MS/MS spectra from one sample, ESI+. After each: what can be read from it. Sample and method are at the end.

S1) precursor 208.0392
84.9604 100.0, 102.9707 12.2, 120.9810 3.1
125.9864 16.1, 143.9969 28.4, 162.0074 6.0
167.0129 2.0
Likely calcium adduct ion: CaC7H10N3O2+. Estimated probability 0.80. Eluted at 362 s.

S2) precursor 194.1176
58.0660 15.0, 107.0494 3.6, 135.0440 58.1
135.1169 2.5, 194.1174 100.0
Mass differences fit C3H9N to 135.0440. Fragments: 135.1169 C10H15+, 135.0440 C8H7O2+, 107.0494 C7H7O+, 58.0660 C3H8N+. [M]+ of C11H16NO2; best candidate, uncertain: (4-carboxyphenyl)methyl-trimethylazanium, C[N+](C)(C)Cc1ccc(C(=O)O)cc1. Estimated probability 0.58. Eluted at 366 s.
Possible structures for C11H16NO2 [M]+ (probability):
  58% (4-carboxyphenyl)methyl-trimethylazanium, C[N+](C)(C)Cc1ccc(C(=O)O)cc1
  6% (3-carboxyphenyl)methyl-trimethylazanium, C[N+](C)(C)Cc1cccc(C(=O)O)c1
  36% other

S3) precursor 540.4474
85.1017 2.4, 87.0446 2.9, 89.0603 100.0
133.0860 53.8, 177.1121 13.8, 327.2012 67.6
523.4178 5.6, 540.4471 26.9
[M+NH4]+ of C28H58O8; a weak lead is CCCCCCCCCCCCCCOCCOCCOCCOCCOCCOCCOCCO or something close to it. Likely class: Organooxygen compounds. Estimated probability 0.61. Eluted at 361 s.
Possible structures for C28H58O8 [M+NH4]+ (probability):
  61% CCCCCCCCCCCCCCOCCOCCOCCOCCOCCOCCOCCO
  39% other

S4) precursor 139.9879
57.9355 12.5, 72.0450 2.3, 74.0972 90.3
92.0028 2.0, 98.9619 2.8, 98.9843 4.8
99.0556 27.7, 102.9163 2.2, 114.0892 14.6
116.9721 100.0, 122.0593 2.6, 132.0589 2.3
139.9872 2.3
Not annotated. Eluted at 366 s.

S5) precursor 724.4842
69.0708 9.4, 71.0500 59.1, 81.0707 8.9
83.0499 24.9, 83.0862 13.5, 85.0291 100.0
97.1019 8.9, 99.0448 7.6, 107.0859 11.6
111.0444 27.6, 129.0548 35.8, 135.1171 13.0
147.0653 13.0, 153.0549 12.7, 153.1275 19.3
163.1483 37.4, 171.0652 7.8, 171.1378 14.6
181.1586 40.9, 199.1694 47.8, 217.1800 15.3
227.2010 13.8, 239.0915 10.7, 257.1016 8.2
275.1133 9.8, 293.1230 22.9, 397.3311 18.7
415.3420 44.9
Fragment formulas: 415.3420 C24H47O5+, 199.1694 C12H23O2+, 181.1586 C12H21O+, 163.1483 C12H19+, 85.0291 C4H5O2+, 71.0500 C4H7O+. [M+NH4]+ of C36H66O13; a weak lead is CCCCCCCCCC(CC(=O)O)OC(=O)CC(CCCCCCCCC)OC1OC(C)C(O)C(O)C1OC1OC(C)C(O)C(O)C1O or something close to it. Likely class: Fatty Acyls. Estimated probability 0.52. Eluted at 365 s.
Possible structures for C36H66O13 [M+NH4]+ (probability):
  23% CCCCCCCCCC(CC(=O)O)OC(=O)CC(CCCCCCCCC)OC1OC(C)C(O)C(O)C1OC1OC(C)C(O)C(O)C1O
  77% other

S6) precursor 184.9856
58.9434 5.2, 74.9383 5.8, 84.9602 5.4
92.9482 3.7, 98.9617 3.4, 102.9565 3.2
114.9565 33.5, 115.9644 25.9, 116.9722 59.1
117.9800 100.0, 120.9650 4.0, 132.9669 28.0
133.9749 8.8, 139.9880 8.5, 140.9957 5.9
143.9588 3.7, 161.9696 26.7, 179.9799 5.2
Reads as inorganic or metal-containing ion. Estimated probability 0.80. Eluted at 364 s.

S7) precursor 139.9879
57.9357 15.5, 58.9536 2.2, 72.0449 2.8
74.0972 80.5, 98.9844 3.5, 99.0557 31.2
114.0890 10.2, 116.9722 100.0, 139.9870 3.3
Not annotated. Eluted at 362 s.

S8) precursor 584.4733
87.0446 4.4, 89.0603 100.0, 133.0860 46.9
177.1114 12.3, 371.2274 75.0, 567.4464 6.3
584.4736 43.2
Assigned ions: 567.4464 C30H63O9+, 371.2274 C16H35O9+, 177.1114 C8H17O4+, 133.0860 C6H13O3+, 89.0603 C4H9O2+, 87.0446 C4H7O2+. [M+NH4]+ of C30H62O9; a weak lead is CCCCCCCCCCCCCCOCCOCCOCCOCCOCCOCCOCCOCCO or something close to it. Likely class: Organooxygen compounds. Estimated probability 0.59. Eluted at 363 s.
Possible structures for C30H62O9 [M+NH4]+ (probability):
  59% CCCCCCCCCCCCCCOCCOCCOCCOCCOCCOCCOCCOCCO
  41% other

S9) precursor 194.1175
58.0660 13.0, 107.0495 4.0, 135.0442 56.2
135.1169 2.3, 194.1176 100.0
Mass differences fit C3H9N to 135.0442. Main product ions: 135.1169 C10H15+, 135.0442 C8H7O2+, 107.0495 C7H7O+, 58.0660 C3H8N+. [M]+ of C11H16NO2; best candidate, uncertain: (4-carboxyphenyl)methyl-trimethylazanium, C[N+](C)(C)Cc1ccc(C(=O)O)cc1. Estimated probability 0.58. Eluted at 363 s.
Possible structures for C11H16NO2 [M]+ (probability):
  58% (4-carboxyphenyl)methyl-trimethylazanium, C[N+](C)(C)Cc1ccc(C(=O)O)cc1
  6% (3-carboxyphenyl)methyl-trimethylazanium, C[N+](C)(C)Cc1cccc(C(=O)O)c1
  36% other

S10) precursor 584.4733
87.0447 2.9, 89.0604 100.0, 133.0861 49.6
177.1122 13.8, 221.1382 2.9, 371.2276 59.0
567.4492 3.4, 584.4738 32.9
Fragments: 371.2276 C16H35O9+, 89.0604 C4H9O2+. [M+NH4]+ of C30H62O9; a weak lead is CCCCCCCCCCCCCCOCCOCCOCCOCCOCCOCCOCCOCCO or something close to it. Likely class: Organooxygen compounds. Estimated probability 0.60. Eluted at 361 s.
Possible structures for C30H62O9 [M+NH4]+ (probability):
  60% CCCCCCCCCCCCCCOCCOCCOCCOCCOCCOCCOCCOCCO
  40% other

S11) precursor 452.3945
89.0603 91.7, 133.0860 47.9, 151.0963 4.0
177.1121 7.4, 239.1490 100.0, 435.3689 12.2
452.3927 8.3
Mass differences fit NH3 to 435.3689. Fragment formulas: 435.3689 C24H51O6+, 239.1490 C10H23O6+. [M+NH4]+ of C24H50O6; probably CCCCCCCCCCCCCCOCCOCCOCCOCCOCCO or a near isomer. Likely class: Organooxygen compounds. Estimated probability 0.75. Eluted at 365 s.
Possible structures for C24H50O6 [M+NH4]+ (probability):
  75% CCCCCCCCCCCCCCOCCOCCOCCOCCOCCO
  25% other

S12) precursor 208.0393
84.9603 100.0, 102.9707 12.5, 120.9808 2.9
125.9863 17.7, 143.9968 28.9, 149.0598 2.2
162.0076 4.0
Likely calcium adduct ion: CaC7H10N3O2+. Estimated probability 0.80. Eluted at 365 s.

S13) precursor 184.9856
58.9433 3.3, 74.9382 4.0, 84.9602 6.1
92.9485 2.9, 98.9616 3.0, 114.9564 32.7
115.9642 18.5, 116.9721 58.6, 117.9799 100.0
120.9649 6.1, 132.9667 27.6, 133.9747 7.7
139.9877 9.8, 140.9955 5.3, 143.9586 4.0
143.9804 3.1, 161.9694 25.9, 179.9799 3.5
Reads as inorganic or metal-containing ion. Estimated probability 0.80. Eluted at 362 s.

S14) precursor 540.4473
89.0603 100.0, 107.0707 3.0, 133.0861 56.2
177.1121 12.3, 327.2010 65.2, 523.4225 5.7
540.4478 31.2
Main product ions: 523.4225 C28H59O8+, 327.2010 C14H31O8+. [M+NH4]+ of C28H58O8; a weak lead is CCCCCCCCCCCCCCOCCOCCOCCOCCOCCOCCOCCO or something close to it. Likely class: Organooxygen compounds. Estimated probability 0.61. Eluted at 364 s.
Possible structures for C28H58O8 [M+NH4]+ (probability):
  61% CCCCCCCCCCCCCCOCCOCCOCCOCCOCCOCCOCCO
  39% other

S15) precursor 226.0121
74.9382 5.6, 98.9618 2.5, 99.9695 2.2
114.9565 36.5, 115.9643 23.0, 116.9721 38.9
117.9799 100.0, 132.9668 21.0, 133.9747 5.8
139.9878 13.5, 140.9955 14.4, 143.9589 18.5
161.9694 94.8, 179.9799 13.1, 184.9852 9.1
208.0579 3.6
Reads as inorganic or metal-containing ion. Estimated probability 0.80. Eluted at 363 s.

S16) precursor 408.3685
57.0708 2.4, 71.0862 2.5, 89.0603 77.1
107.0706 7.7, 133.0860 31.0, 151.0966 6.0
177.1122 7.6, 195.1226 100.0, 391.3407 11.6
Fragments: 391.3407 C22H47O5+, 195.1226 C8H19O5+. Ion C22H50NO5+, likely [M+NH4]+ of C22H46O5; structure open. Likely class: Organooxygen compounds. Estimated probability 0.84. Eluted at 363 s.
Possible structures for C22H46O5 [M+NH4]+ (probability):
  30% 2-[2-[2-(2-tetradecoxyethoxy)ethoxy]ethoxy]ethanol, CCCCCCCCCCCCCCOCCOCCOCCOCCO
  3% CCCCCCCCCCCCC(C)OCCOCCOCCOCCO (in silico)
  67% other

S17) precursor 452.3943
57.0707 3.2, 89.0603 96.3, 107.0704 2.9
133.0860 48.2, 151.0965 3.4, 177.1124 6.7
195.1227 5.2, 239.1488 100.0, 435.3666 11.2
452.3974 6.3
Peaks explained: 435.3666 C24H51O6+, 239.1488 C10H23O6+, 195.1227 C8H19O5+. [M+NH4]+ of C24H50O6; probably CCCCCCCCCCCCCCOCCOCCOCCOCCOCCO or a near isomer. Likely class: Organooxygen compounds. Estimated probability 0.75. Eluted at 362 s.
Possible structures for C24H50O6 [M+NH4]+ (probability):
  75% CCCCCCCCCCCCCCOCCOCCOCCOCCOCCO
  25% other

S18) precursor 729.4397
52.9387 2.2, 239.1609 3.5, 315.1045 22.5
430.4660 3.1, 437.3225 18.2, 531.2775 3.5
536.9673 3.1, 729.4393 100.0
Ion C36H66NaO13+, likely [M+Na]+ of C36H66O13; structure open. A better scan would help confirm this. Estimated probability 0.82. Eluted at 365 s.
Possible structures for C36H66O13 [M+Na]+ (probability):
  39% CCCCCCCCCC(CC(=O)O)OC(=O)CC(CCCCCCCCC)OC1OC(C)C(O)C(O)C1OC1OC(C)C(O)C(O)C1O
  61% other

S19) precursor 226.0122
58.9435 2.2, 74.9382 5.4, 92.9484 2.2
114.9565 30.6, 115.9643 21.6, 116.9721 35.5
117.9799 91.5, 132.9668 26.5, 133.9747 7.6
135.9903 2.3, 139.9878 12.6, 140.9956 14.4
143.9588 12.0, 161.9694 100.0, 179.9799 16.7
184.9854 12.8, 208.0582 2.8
Reads as inorganic or metal-containing ion. Estimated probability 0.80. Eluted at 365 s.

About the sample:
Instrument: Q Exactive Focus
Preparation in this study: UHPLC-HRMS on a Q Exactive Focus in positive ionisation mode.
Sample metadata: method: UHPLC-HRMS Q Exactive Focus positive mode; run type: pooled QC
Project: PA M1 PA14 dataset workshop material
